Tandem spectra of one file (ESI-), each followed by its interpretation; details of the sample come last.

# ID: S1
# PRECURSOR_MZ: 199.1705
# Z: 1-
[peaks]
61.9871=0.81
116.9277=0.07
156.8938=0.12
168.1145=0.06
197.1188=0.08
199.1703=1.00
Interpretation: Ion formula C12H23O2-; adduct and structure open. Retention time: 562 s. Energy setting: 24.

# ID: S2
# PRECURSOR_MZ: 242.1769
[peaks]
61.9870=0.44
158.9754=0.11
197.9065=0.19
225.1498=0.28 (C13H21O3-)
242.1766=1.00 (C13H24NO3- precursor)
Interpretation: Ion formula C13H24NO3-; adduct and structure open. This scan alone may not settle the call. Estimated probability 0.96. Retention time: 562 s. Energy setting: 24.

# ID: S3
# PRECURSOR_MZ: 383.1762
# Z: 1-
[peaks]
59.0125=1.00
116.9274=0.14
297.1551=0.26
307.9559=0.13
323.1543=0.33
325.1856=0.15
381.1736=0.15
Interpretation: Neutral losses: C2H4O2 to 323.1543. Candidate ion formulas, none certain: C25H23N2O2-, score 0.28. Retention time: 563 s. Energy setting: 24.

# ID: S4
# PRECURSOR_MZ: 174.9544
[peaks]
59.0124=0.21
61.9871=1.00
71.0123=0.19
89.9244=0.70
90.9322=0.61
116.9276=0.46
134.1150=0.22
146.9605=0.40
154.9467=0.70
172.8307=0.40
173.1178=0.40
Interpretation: Reads as inorganic or metal-containing ion. Estimated probability 0.80. Retention time: 564 s. Energy setting: 24.

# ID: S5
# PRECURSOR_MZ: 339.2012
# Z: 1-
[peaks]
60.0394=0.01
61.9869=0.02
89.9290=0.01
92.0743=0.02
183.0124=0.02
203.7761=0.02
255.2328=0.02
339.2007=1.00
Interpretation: Ion formula probably C19H31O3S-. Retention time: 564 s. Energy setting: 24.

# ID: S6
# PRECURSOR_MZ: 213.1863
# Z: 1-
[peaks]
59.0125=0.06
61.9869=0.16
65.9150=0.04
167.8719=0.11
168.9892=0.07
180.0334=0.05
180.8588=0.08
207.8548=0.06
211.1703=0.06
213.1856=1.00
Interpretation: Ion formula probably C13H25O2-. This scan alone may not settle the call. Retention time: 565 s. Energy setting: 24.

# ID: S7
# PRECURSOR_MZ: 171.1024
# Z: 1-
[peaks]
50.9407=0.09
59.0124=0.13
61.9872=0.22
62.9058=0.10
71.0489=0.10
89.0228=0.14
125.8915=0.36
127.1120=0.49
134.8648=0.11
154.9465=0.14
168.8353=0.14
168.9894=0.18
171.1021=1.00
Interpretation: Ion formula probably C9H15O3-. This scan alone may not settle the call. The spectrum may be mixed. Retention time: 565 s. Energy setting: 24.

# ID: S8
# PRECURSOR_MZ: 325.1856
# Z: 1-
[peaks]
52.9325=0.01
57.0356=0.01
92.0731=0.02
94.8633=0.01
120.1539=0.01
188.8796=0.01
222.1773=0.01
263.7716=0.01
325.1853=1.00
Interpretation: Ion formula C18H29O3S-; adduct and structure open. This scan alone may not settle the call. Retention time: 566 s. Energy setting: 24.

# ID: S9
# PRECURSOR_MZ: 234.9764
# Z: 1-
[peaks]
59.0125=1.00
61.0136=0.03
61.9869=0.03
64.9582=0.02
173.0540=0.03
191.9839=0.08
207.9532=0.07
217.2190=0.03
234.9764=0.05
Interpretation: Candidate ion formulas, none certain: C6H4ClN2O6-, score 0.62; C4H9ClO7P-, score 0.12. Retention time: 567 s. Energy setting: 24.

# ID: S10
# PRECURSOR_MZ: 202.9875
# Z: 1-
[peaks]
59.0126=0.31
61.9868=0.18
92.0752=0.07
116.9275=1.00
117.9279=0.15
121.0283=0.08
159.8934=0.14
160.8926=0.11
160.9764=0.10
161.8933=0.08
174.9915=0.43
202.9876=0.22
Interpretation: Neutral losses: CO to 174.9915, C2H2O to 160.9764. Retention time: 568 s. Energy setting: 24.

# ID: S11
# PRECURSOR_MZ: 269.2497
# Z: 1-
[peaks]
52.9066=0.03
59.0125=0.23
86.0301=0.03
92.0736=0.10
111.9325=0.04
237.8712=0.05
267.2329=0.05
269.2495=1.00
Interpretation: Ion C17H33O2-, likely [M-H]- of C17H34O2; structure open. Retention time: 568 s. Energy setting: 24.

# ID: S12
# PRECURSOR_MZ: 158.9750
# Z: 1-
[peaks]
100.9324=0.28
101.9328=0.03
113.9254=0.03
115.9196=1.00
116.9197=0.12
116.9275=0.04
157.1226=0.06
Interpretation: Reads as inorganic or metal-containing ion. Estimated probability 0.80. Retention time: 569 s. Energy setting: 24.

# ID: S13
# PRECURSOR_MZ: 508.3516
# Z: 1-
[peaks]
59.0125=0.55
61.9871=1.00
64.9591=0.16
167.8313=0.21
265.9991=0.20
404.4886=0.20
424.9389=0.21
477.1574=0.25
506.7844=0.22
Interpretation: Candidate ion formulas, none certain: C25H50NO9-, score 0.10. Retention time: 569 s. Energy setting: 24.

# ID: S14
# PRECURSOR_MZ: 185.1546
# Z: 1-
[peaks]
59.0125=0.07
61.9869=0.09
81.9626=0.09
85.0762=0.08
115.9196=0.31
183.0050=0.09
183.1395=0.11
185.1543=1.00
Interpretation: Ion formula C11H21O2-; adduct and structure open. This scan alone may not settle the call. The spectrum may be mixed. Retention time: 569 s. Energy setting: 24.

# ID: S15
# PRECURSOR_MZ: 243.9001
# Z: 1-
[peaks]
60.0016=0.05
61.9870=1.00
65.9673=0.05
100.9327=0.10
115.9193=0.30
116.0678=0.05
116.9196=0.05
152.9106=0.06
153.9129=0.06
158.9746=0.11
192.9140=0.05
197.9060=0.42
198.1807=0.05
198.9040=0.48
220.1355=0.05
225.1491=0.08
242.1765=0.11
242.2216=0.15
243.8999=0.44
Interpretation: Reads as inorganic or metal-containing ion. Estimated probability 0.80. Retention time: 571 s. Energy setting: 24.

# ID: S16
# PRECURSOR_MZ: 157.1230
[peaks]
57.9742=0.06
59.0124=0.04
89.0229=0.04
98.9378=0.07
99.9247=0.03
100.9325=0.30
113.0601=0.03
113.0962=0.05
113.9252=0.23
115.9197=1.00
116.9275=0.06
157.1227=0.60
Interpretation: Ion formula probably C9H17O2-. Much of the strong signal is not assigned to this ion. The spectrum may be mixed. Retention time: 571 s. Energy setting: 24.

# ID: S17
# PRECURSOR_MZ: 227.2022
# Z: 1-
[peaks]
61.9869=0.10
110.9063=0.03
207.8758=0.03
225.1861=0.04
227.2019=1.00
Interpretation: Ion formula probably C14H27O2-. Retention time: 571 s. Energy setting: 24.

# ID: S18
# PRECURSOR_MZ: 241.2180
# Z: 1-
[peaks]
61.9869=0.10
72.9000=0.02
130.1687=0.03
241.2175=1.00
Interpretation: Ion formula probably C15H29O2-. Retention time: 572 s. Energy setting: 24.

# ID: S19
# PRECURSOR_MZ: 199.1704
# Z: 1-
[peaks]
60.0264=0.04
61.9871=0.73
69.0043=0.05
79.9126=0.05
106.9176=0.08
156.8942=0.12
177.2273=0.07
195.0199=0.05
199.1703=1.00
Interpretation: Reads as inorganic or metal-containing ion. Estimated probability 0.80. Retention time: 572 s. Energy setting: 24.

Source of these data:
Sample origin: Homo sapiens
Mass spectrometer: Thermo Q Exactive Orbitrap
Study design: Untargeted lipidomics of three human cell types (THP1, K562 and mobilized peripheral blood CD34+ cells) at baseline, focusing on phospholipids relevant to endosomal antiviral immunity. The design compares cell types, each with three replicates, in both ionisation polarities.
Material: cultured cells
Strain: K562
Genotype: IFITM3 overexpression
Sample: chromatography: Reversed phase; ACQUITY UPLC HSS T3 (150 x 2.1mm,1.8um); group: K562 Oe-IFITM3
Study: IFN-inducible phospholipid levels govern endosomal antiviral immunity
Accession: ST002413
